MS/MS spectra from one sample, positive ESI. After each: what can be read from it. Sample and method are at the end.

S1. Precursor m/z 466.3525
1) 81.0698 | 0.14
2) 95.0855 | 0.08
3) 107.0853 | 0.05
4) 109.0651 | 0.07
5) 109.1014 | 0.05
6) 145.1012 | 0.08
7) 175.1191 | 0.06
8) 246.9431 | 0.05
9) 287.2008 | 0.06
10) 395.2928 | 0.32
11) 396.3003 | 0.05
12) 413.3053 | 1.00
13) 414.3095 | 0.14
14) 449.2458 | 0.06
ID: Likely formula C27H44O5 ([M+NH4]+, ion C27H48NO5+). Confidence 0.90. RT = 295 s.
Ranked candidates for C27H44O5 [M+NH4]+: CC(CCC(O)C(C)C(=O)O)C1CCC2C3C(O)C=C4CC(O)CCC4(C)C3CCC12C: 12%; 7beta,12alpha-Dihydroxy-3-oxo-5beta-cholestan-26-oic acid, CC(CCCC(C)C1CCC2C3C(O)CC4CC(=O)CCC4(C)C3CC(O)C12C)C(=O)O: 7%; C=CCC1C(O)C2C(CC(O)C3(C)C(C(C)CCC(=O)O)CCC23)C2(C)CCC(O)CC12: 4%; not listed: 77%

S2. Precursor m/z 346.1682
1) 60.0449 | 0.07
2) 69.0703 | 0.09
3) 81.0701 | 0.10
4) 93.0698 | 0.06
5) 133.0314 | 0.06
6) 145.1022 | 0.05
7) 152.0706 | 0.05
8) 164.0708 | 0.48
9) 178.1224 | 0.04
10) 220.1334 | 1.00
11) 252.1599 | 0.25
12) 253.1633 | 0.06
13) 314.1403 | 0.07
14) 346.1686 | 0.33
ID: Small ions: 93.0698 C7H9+, 81.0701 C6H9+, 69.0703 C5H9+, 60.0449 C2H6NO+. Tentative formulas, best first: C16H28NO5S+ (86% of fragment height). The first would be C16H27NO5S as [M+H]+. RT = 306 s

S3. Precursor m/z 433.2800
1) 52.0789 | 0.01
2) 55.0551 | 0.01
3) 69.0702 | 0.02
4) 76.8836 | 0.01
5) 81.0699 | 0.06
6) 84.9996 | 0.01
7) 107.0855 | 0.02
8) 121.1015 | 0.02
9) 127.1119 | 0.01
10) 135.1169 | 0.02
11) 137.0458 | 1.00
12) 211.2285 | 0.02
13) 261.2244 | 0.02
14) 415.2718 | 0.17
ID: Tentative composition C23H37N4O4+. Confidence 0.61. RT = 312 s

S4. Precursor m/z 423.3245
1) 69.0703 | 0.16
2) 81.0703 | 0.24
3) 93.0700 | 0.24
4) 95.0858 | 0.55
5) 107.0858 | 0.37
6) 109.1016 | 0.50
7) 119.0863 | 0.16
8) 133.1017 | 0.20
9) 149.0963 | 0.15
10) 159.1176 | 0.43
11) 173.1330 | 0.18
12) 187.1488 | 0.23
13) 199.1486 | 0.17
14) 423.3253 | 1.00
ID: Tentative composition C29H43O2+. This scan alone may not settle the call. Confidence 0.71. RT = 316 s

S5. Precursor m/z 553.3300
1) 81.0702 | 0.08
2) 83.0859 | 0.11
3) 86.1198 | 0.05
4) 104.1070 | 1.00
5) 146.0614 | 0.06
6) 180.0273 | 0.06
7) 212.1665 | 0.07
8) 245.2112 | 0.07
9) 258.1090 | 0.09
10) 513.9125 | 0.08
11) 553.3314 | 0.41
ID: Small ions: 104.1070 C5H14NO+, 83.0859 C6H11+, 81.0702 C6H9+. Often a marker: 104.1070 (choline); isomers are possible. RT = 321 s

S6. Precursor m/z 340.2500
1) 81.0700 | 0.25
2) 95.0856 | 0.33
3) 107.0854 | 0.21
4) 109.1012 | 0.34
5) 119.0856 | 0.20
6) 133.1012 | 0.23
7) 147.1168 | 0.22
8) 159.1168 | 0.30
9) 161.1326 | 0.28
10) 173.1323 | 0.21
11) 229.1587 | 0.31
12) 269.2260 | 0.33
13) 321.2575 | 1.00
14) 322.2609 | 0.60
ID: Small ions: 161.1326 C12H17+, 133.1012 C10H13+, 109.1012 C8H13+, 95.0856 C7H11+, 81.0700 C6H9+. RT = 322 s

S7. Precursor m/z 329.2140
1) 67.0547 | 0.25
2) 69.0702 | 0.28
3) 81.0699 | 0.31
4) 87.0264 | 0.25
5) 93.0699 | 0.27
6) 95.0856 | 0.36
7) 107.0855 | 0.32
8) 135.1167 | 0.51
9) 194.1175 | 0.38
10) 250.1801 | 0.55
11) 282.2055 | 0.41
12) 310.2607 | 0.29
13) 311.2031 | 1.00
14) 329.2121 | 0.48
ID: Mass differences fit H2O to 311.2031. Small ions: 135.1167 C10H15+, 107.0855 C8H11+, 95.0856 C7H11+, 81.0699 C6H9+, 69.0702 C5H9+. RT = 327 s

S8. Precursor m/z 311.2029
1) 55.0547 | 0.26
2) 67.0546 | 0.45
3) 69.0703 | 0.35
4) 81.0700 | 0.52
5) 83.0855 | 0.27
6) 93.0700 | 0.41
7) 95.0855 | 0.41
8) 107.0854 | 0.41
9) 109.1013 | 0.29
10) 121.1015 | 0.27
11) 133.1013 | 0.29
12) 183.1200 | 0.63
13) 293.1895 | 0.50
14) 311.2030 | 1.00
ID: Small ions: 107.0854 C8H11+, 95.0855 C7H11+, 93.0700 C7H9+, 81.0700 C6H9+, 67.0546 C5H7+. RT = 333 s

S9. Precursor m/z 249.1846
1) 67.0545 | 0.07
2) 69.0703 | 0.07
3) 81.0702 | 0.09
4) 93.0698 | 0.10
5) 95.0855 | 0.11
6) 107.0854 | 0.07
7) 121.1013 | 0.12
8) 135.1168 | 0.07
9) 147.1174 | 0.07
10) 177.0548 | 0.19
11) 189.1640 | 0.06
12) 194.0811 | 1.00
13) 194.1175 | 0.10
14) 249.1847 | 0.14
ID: Ion formula C16H25O2+; adduct and structure open. Some main peaks are unassigned, so the spectrum may be mixed. RT = 337 s

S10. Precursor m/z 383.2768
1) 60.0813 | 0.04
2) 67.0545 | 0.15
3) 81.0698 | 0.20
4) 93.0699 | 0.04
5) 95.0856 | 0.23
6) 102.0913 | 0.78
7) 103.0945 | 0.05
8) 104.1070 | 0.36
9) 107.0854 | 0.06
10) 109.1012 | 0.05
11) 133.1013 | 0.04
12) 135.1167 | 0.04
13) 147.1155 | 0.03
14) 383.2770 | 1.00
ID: Small ions: 104.1070 C5H14NO+, 102.0913 C5H12NO+, 95.0856 C7H11+, 81.0698 C6H9+, 67.0545 C5H7+. Often a marker: 104.1070 (choline); isomers are possible. RT = 340 s

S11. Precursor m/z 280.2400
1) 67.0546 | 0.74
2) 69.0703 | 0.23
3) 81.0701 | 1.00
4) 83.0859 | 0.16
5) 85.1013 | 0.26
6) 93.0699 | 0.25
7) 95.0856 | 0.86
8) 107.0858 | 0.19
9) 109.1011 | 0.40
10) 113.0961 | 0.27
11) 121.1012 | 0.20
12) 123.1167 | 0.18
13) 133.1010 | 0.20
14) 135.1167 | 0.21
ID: Small ions: 113.0961 C7H13O+, 109.1011 C8H13+, 95.0856 C7H11+, 81.0701 C6H9+, 67.0546 C5H7+. RT = 343 s

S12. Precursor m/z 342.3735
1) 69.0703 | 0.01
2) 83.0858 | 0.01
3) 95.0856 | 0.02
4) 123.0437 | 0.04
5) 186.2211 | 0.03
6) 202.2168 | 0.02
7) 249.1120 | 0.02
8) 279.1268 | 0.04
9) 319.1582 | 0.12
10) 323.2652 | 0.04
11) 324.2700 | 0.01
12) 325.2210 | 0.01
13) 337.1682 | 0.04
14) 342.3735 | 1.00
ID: Small ions: 95.0856 C7H11+, 83.0858 C6H11+, 69.0703 C5H9+. RT = 344 s

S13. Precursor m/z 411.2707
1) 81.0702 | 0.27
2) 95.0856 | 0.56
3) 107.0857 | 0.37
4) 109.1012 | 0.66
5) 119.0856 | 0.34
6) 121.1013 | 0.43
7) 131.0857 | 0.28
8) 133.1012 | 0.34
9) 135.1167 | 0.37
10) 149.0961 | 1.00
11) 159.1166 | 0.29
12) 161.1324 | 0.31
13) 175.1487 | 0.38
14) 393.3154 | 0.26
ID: Small ions: 149.0961 C10H13O+, 121.1013 C9H13+, 109.1012 C8H13+, 107.0857 C8H11+, 95.0856 C7H11+. RT = 366 s

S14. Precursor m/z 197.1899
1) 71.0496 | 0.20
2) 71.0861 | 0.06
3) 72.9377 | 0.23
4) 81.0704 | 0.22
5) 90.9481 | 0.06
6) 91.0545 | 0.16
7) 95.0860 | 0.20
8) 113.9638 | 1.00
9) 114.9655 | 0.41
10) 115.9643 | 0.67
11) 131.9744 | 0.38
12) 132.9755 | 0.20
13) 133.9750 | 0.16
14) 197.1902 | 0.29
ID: Ion formula C13H25O+; adduct and structure open. This scan alone may not settle the call. Some main peaks are unassigned, so the spectrum may be mixed. RT = 369 s

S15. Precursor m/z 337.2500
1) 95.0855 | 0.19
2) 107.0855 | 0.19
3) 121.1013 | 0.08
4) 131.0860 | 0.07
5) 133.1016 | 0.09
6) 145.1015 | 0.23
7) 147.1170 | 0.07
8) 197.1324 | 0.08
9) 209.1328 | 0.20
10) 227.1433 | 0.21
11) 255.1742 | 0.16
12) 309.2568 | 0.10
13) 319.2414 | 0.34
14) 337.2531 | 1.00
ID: Small ions: 145.1015 C11H13+, 133.1016 C10H13+, 121.1013 C9H13+, 107.0855 C8H11+, 95.0855 C7H11+. RT = 383 s

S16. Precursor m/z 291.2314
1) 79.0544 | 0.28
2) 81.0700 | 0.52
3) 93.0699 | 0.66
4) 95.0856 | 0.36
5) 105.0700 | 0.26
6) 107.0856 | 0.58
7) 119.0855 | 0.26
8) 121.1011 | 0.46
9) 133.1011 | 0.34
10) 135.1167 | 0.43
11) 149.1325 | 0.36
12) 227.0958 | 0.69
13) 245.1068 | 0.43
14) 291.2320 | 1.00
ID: Ion formula C19H31O2+; adduct and structure open. Confidence 1.00. RT = 394 s

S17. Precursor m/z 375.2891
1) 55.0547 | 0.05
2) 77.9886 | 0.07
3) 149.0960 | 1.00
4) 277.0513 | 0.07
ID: Likely formula C24H38O3 ([M+H]+, ion C24H39O3+). Confidence 0.71. RT = 402 s.
Ranked candidates for C24H38O3 [M+H]+: CCC=CCC=CCC=CCC=CCC=CCCCCOC(CC)C(=O)O: 33%; CCCCCC(O)CCC1C(O)CC2Cc3c(cccc3OCCC)CC21: 6%; CC(C)=CCCC(C)CCOCC(=O)c1cc(C(C)C)c(O)c(C(C)C)c1: 4%; not listed: 57%

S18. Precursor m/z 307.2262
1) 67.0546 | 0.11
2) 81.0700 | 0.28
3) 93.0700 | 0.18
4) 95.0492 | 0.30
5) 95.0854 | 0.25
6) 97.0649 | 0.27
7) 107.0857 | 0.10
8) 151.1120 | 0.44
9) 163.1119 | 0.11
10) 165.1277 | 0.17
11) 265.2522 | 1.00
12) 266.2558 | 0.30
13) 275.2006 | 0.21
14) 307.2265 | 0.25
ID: Mass differences fit CH4O to 275.2006. Peaks explained: 151.1120 C10H15O+, 95.0492 C6H7O+. Tentative composition C19H31O3+. Confidence 0.61. RT = 478 s

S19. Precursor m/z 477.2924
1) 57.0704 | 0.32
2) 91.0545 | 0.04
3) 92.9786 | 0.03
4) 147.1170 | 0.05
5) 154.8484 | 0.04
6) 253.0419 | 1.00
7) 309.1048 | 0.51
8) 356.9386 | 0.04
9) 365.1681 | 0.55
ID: Assigned ions: 365.1681 C20H27FO3P+, 309.1048 C16H19FO3P+, 57.0704 C4H9+. Tentative composition C28H43FO3P+. Confidence 0.62. RT = 568 s.
Ranked candidates for C28H42FO3P [M+H]+: CC(C)(C)c1ccc(OP(=O)(F)Oc2ccc(C(C)(C)C)cc2C(C)(C)C)c(C(C)(C)C)c1: 49%; not listed: 51%

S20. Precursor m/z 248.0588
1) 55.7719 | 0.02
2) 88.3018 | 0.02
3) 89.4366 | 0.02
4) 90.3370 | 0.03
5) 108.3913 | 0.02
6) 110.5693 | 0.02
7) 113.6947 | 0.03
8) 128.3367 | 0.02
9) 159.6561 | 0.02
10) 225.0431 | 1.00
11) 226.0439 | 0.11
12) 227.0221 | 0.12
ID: Reads as siloxane background ion. Confidence 0.95. RT = 606 s

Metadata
Organism: Mus musculus
Acquired on: Q Exactive
Study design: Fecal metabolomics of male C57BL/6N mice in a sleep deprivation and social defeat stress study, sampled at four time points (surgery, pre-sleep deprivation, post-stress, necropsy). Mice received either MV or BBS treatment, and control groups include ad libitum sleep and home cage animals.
Run details: time: necropsy; latitude and longitude as deposited: 42.06 N, 87.67 W; method: C18 reverse phase, positive mode, Q Exactive; sleep: sleep deprivation; strain: C57BL/6N; extract: methanol-water (1:1); treatment: MV; material: stool
Study: ONR Primary - Stool
